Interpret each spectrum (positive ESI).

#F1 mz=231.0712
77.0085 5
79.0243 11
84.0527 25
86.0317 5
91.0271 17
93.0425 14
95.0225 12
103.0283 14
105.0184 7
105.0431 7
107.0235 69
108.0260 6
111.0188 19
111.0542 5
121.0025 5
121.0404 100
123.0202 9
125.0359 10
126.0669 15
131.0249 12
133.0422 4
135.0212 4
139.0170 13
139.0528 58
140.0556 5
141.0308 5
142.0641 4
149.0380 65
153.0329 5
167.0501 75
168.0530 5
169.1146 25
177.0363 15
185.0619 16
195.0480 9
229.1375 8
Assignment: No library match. No confident formula. Low-mass fragments fit 111.0188 C4H3N2O2+. Eluted at 33 s.

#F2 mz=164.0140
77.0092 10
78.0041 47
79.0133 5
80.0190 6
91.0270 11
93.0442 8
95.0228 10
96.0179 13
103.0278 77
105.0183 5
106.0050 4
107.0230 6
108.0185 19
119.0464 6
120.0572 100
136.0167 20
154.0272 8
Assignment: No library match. No confident formula. Eluted at 38 s.

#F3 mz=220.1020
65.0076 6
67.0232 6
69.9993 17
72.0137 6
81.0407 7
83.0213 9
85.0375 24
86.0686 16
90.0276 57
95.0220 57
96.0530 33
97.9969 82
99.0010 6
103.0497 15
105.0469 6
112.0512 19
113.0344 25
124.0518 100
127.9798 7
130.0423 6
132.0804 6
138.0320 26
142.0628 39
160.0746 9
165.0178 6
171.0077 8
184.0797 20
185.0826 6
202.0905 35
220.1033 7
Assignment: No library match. No confident formula. Precursor loses H2O to 202.0905, 2 H2O to 184.0797. Low-mass fragments fit 113.0344 C4H5N2O2+, 103.0497 C3H7N2O2+. Eluted at 41 s.

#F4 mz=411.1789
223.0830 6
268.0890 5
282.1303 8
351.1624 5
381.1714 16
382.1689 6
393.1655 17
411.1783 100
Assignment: Tentative composition C22H28NaO6+. Eluted at 87 s.

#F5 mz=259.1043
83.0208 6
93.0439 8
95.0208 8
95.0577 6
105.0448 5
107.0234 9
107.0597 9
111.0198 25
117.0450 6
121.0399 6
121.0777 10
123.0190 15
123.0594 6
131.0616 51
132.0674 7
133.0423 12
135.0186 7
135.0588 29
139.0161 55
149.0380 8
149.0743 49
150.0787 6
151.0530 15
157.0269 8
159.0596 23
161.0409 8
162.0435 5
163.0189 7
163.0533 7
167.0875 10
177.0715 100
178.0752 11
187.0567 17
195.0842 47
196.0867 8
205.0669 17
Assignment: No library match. No confident formula. Low-mass fragments fit 123.0190 C5H3N2O2+, 117.0450 C7H5N2+, 107.0597 C6H7N2+, 105.0448 C6H5N2+, 93.0439 C5H5N2+. Eluted at 116 s.

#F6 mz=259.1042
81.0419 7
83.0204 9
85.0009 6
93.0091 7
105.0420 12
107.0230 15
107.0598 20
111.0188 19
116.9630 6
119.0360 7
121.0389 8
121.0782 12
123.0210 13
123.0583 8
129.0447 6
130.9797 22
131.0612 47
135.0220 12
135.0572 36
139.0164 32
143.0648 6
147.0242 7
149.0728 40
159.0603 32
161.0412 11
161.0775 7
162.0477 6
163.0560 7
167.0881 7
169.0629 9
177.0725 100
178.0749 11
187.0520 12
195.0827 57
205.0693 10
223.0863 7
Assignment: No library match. No confident formula. Low-mass fragments fit 111.0188 C4H3N2O2+, 107.0598 C6H7N2+. Eluted at 121 s.

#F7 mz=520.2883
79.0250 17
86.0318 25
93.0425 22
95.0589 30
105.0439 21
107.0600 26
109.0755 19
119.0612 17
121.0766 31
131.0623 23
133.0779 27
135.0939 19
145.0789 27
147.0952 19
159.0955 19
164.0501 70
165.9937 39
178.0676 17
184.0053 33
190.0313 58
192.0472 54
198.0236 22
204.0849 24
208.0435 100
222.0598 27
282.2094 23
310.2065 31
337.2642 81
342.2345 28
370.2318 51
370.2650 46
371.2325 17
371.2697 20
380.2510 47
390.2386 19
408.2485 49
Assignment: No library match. No confident formula. Low-mass fragments fit 109.0755 C6H9N2+, 107.0600 C6H7N2+, 105.0439 C6H5N2+. Eluted at 285 s.

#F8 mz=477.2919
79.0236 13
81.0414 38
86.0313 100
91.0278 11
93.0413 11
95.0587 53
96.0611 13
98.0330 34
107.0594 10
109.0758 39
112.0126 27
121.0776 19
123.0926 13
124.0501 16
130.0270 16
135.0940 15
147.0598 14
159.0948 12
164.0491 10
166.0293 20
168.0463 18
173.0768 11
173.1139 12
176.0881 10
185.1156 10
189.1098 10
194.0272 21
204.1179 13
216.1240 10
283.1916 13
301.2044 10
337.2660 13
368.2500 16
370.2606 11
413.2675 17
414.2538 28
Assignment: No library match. No confident formula. Low-mass fragments fit 124.0501 C5H6N3O+, 109.0758 C6H9N2+. Eluted at 293 s.

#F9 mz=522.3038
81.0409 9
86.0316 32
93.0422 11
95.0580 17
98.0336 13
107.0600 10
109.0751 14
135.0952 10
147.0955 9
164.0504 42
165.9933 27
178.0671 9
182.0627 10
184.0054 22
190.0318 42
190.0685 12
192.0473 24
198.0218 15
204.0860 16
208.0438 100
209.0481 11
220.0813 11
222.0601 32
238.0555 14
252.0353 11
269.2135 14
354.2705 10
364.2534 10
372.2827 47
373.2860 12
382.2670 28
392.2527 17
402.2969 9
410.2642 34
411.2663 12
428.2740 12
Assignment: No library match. No confident formula. Low-mass fragments fit 107.0600 C6H7N2+. Eluted at 298 s.

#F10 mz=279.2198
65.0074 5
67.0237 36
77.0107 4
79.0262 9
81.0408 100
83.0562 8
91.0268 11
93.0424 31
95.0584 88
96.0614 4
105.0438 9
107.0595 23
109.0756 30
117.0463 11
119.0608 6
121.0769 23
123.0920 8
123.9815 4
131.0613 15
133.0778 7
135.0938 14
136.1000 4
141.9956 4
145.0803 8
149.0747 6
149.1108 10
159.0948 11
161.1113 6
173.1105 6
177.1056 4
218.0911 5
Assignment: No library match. No confident formula. Low-mass fragments fit 123.0920 C7H11N2+, 119.0608 C7H7N2+. Eluted at 303 s.

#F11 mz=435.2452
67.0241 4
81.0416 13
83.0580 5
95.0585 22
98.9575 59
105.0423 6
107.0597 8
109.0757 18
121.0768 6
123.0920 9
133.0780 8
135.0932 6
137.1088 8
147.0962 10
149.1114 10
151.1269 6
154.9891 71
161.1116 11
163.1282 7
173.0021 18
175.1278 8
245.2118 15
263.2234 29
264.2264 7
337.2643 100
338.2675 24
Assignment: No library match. No confident formula. Low-mass fragments fit 123.0920 C7H11N2+, 109.0757 C6H9N2+, 107.0597 C6H7N2+. Eluted at 304 s.

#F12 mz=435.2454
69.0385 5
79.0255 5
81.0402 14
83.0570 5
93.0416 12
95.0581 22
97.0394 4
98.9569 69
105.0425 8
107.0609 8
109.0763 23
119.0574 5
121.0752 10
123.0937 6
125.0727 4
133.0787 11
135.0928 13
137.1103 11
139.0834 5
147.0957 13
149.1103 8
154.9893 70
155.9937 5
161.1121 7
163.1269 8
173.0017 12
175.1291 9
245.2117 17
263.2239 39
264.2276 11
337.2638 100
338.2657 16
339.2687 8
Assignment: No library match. No confident formula. Low-mass fragments fit 121.0752 C7H9N2+, 109.0763 C6H9N2+. Eluted at 305 s.

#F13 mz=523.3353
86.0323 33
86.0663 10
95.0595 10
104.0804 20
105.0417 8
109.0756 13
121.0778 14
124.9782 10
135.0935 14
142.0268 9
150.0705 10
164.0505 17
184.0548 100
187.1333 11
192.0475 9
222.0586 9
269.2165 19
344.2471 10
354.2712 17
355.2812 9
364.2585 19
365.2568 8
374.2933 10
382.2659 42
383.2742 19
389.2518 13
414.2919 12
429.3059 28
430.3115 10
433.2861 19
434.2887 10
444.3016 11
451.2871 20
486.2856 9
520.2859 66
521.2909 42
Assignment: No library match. No confident formula. Low-mass fragments fit 109.0756 C6H9N2+, 95.0595 C5H7N2+. Eluted at 306 s.

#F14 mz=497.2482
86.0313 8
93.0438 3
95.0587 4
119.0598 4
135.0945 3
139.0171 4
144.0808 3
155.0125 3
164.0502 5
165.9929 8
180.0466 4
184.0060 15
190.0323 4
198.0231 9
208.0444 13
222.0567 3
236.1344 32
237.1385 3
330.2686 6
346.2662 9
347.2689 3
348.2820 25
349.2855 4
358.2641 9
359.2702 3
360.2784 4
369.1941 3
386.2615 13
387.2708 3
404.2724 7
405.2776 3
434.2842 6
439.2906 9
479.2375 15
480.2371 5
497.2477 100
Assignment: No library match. No confident formula. Precursor loses H2O to 479.2375. Low-mass fragments fit 144.0808 C10H10N+, 119.0598 C7H7N2+. Eluted at 307 s.

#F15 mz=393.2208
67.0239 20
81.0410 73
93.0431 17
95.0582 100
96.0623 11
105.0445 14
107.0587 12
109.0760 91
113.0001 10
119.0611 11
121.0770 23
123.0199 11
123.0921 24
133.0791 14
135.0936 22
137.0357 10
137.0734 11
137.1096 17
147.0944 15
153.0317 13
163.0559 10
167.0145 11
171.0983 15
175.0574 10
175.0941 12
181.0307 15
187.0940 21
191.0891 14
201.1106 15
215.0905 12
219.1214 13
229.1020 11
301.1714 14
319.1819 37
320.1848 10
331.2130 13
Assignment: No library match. No confident formula. Low-mass fragments fit 123.0921 C7H11N2+, 109.0760 C6H9N2+, 105.0445 C6H5N2+. Eluted at 308 s.

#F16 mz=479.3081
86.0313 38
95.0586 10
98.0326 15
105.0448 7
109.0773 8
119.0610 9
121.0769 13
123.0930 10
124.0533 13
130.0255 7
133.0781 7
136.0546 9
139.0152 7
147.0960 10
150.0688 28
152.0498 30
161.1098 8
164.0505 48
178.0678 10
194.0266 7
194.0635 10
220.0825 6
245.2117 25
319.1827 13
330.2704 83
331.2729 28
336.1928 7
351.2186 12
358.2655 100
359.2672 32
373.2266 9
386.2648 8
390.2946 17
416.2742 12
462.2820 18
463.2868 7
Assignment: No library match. No confident formula. Precursor loses NH3 to 462.2820. Low-mass fragments fit 105.0448 C6H5N2+. Eluted at 310 s.

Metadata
Study organism: Several mushrooms species
Acquired on: impact HD
Sample: setting: wild collected, mushroom festival, rural; extract: methanol; material: mushroom fruiting body tissue
Title: Mount Pisgah Mushrooms 2019 Samples
